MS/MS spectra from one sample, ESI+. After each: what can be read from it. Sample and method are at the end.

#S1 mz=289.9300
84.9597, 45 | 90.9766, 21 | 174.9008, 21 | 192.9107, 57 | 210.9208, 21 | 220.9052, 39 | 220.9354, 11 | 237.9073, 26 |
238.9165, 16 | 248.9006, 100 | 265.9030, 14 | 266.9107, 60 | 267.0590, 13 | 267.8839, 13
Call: Reads as inorganic or metal-containing ion. (p = 0.80). Eluted at 656 s.

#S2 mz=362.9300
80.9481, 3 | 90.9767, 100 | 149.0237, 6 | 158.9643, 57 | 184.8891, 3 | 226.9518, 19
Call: Probably not a sample metabolite as such: salt cluster ion, C2H9O10SNa6+. (p = 0.97). Eluted at 590 s.

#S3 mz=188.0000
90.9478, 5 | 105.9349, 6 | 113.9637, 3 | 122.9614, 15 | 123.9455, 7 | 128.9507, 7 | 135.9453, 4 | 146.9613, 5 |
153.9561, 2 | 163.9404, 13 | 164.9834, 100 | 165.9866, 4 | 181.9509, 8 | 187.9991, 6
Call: Reads as inorganic or metal-containing ion. (p = 0.80). Eluted at 635 s.

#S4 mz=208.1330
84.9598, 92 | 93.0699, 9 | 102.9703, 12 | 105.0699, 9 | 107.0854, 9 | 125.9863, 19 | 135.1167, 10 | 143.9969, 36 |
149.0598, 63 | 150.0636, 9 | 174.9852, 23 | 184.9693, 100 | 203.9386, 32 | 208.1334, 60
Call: Best ion formula, uncertain: C12H18NO2+. The call may need more than this one scan. Some main peaks are unassigned, so the spectrum may be mixed. Eluted at 700 s.

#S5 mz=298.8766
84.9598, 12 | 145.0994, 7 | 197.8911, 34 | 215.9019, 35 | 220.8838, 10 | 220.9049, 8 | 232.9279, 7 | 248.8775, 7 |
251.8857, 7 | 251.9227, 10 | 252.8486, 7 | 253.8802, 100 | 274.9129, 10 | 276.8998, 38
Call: Reads as inorganic or metal-containing ion. (p = 0.80). Eluted at 643 s.

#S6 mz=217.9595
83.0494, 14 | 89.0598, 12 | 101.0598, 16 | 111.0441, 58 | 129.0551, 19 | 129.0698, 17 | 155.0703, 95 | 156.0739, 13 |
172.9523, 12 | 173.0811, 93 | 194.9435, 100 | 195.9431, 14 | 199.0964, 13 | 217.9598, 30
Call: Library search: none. No formula scored well. Eluted at 690 s.

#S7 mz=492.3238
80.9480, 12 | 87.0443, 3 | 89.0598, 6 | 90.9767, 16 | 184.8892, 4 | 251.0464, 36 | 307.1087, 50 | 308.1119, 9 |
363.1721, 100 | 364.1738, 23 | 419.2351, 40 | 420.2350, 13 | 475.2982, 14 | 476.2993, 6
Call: Tentatively bis(2,4-ditert-butylphenyl) hydrogen phosphate, CC(C)(C)c1ccc(OP(=O)(O)Oc2ccc(C(C)(C)C)cc2C(C)(C)C)c(C(C)(C)C)c1 or a related isomer (C28H43O4P, [M+NH4]+). Likely class: Organic phosphoric acids and derivatives. (p = 0.51). Eluted at 593 s.
Possible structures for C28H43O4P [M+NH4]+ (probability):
bis(2,4-ditert-butylphenyl) hydrogen phosphate, CC(C)(C)c1ccc(OP(=O)(O)Oc2ccc(C(C)(C)C)cc2C(C)(C)C)c(C(C)(C)C)c1 (37%)
bis(2,6-ditert-butylphenyl) hydrogen phosphate, CC(C)(C)c1cccc(C(C)(C)C)c1OP(=O)(O)Oc1c(C(C)(C)C)cccc1C(C)(C)C (4%)
bis(3,5-ditert-butylphenyl) hydrogen phosphate, CC(C)(C)c1cc(OP(=O)(O)Oc2cc(C(C)(C)C)cc(C(C)(C)C)c2)cc(C(C)(C)C)c1 (3%)
something else (56%)

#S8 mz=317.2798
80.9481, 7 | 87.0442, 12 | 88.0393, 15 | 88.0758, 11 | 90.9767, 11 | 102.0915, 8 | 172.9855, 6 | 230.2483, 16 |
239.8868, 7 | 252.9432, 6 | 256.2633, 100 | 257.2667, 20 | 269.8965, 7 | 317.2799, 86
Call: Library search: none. Candidate ion formulas, none certain: C17H37N2O3+ (44% of fragment height). Eluted at 593 s.

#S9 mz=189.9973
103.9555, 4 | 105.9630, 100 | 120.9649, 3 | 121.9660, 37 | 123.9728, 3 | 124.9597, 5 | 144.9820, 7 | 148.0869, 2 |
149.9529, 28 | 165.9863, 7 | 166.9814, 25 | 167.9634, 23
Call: Reads as inorganic or metal-containing ion. (p = 0.80). Eluted at 601 s.

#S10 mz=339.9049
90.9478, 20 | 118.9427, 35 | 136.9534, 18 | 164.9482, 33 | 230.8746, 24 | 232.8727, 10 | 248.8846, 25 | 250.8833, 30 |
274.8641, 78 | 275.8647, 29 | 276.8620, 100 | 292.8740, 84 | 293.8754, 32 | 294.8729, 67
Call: Reads as inorganic or metal-containing ion. (p = 0.80). Eluted at 610 s.

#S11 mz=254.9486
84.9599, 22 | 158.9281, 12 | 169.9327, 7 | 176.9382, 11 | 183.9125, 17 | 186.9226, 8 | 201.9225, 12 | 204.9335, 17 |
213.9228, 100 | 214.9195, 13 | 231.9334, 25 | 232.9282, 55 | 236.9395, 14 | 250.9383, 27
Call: Reads as inorganic or metal-containing ion. (p = 0.80). Eluted at 643 s.

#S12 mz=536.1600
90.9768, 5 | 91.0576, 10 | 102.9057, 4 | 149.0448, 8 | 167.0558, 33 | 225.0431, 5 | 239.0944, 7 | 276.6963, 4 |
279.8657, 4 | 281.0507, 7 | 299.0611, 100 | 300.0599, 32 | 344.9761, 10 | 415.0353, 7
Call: Reads as siloxane background ion. (p = 0.95). Eluted at 644 s.

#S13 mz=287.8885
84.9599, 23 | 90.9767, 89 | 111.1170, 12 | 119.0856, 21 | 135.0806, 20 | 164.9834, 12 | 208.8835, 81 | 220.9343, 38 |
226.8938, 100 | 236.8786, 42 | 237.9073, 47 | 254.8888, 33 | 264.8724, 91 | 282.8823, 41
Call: Reads as inorganic or metal-containing ion. (p = 0.80). Eluted at 682 s.

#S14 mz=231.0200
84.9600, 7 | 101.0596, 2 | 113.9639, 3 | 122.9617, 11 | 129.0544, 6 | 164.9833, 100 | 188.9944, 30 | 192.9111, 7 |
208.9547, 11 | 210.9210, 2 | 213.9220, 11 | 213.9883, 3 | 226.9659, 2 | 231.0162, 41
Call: Reads as inorganic or metal-containing ion. (p = 0.80). Eluted at 700 s.

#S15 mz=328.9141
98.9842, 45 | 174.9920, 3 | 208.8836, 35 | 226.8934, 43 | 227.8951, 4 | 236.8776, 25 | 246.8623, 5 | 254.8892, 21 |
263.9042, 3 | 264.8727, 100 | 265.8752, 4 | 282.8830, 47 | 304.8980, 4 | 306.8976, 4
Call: Reads as inorganic or metal-containing ion. (p = 0.80). Eluted at 656 s.

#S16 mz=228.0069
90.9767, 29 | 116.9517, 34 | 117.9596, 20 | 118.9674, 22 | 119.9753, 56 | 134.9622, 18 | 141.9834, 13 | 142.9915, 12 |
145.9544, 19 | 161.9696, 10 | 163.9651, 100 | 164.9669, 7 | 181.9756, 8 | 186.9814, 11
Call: Reads as inorganic or metal-containing ion. (p = 0.80). Eluted at 598 s.

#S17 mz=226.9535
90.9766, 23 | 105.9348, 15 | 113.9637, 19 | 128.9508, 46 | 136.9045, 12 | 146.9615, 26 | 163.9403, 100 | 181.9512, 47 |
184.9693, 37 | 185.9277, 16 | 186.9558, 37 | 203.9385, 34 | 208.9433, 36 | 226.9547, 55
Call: Reads as inorganic or metal-containing ion. (p = 0.80). Eluted at 684 s.

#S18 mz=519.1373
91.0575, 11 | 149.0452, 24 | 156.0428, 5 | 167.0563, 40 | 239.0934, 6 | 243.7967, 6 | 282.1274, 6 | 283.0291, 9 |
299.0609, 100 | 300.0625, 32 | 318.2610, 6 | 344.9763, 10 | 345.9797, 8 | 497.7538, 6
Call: Reads as siloxane background ion. (p = 0.95). Eluted at 663 s.

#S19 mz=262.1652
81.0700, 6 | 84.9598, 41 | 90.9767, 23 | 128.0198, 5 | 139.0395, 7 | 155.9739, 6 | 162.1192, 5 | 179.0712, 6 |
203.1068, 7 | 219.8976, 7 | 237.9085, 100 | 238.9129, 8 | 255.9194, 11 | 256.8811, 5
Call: Best ion formula, uncertain: C12H24NO5+. The call may need more than this one scan. Some main peaks are unassigned, so the spectrum may be mixed. Eluted at 646 s.

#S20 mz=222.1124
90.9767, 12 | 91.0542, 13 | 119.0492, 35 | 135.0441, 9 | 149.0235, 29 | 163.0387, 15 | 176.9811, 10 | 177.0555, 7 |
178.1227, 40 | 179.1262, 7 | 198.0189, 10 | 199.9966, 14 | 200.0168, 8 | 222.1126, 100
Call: Best ion formula, uncertain: C12H16NO3+. (p = 0.69). Eluted at 647 s.

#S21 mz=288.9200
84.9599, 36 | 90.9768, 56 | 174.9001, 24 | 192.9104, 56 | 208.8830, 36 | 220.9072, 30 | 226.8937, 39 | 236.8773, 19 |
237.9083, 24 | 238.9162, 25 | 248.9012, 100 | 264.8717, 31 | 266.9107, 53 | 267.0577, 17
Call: Reads as inorganic or metal-containing ion. (p = 0.80). Eluted at 707 s.

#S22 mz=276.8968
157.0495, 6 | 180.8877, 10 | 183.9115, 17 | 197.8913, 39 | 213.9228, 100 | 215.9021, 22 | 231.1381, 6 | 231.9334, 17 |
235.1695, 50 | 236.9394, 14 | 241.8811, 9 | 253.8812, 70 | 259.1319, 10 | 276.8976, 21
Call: Reads as inorganic or metal-containing ion. (p = 0.80). Eluted at 670 s.

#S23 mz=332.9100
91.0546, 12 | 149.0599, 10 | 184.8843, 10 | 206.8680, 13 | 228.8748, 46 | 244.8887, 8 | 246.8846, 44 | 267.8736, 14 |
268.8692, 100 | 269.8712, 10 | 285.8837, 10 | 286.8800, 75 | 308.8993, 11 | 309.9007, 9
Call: Reads as inorganic or metal-containing ion. (p = 0.80). Eluted at 602 s.

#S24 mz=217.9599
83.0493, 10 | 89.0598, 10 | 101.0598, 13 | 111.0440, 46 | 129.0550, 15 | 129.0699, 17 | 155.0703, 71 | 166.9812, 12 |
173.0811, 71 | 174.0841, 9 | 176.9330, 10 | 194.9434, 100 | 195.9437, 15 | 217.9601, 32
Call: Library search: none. No formula scored well. Eluted at 719 s.

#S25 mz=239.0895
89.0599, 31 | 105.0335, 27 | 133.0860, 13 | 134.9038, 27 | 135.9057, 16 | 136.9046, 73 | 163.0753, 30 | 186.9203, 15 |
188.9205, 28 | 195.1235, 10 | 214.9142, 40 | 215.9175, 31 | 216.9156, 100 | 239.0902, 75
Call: Best ion formula, uncertain: C10H16NaO5+. Another ion of the same compound would help confirm this. Some main peaks are unassigned, so the spectrum may be mixed. Eluted at 685 s.

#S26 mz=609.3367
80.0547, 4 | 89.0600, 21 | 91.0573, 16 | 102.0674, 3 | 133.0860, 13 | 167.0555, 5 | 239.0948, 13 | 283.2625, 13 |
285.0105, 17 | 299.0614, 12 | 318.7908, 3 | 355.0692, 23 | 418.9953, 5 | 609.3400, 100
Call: Best ion formula, uncertain: C34H50NaO8+. Another ion of the same compound would help confirm this. Eluted at 602 s.

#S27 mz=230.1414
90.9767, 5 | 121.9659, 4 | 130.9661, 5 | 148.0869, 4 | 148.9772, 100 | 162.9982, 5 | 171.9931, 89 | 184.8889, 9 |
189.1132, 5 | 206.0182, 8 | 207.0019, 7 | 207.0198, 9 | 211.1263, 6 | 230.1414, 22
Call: Best ion formula, uncertain: C12H16N5+. A better scan would help confirm this. Some main peaks are unassigned, so the spectrum may be mixed. Eluted at 588 s.

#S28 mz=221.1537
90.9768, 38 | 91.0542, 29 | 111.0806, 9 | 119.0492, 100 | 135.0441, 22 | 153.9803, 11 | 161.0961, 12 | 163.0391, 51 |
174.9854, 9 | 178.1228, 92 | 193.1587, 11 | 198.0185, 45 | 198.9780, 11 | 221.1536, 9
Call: Ion C14H21O2+, likely [M+H]+ of C14H20O2; structure open. Some main peaks are unassigned, so the spectrum may be mixed. Eluted at 679 s.

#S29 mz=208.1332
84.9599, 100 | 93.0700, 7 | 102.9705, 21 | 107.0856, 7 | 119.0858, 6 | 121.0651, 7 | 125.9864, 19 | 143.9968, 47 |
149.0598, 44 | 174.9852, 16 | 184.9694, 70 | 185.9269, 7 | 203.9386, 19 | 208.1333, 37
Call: Best ion formula, uncertain: C12H18NO2+. The call may need more than this one scan. Some main peaks are unassigned, so the spectrum may be mixed. Eluted at 670 s.

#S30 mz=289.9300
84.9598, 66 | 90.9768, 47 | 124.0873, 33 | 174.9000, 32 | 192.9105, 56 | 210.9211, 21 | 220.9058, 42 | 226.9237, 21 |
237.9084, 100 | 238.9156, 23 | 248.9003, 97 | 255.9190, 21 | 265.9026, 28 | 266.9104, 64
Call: Reads as inorganic or metal-containing ion. (p = 0.80). Eluted at 626 s.

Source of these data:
Instrument: Q Exactive
Sample: run type: blank
Title: ONR RatStudy
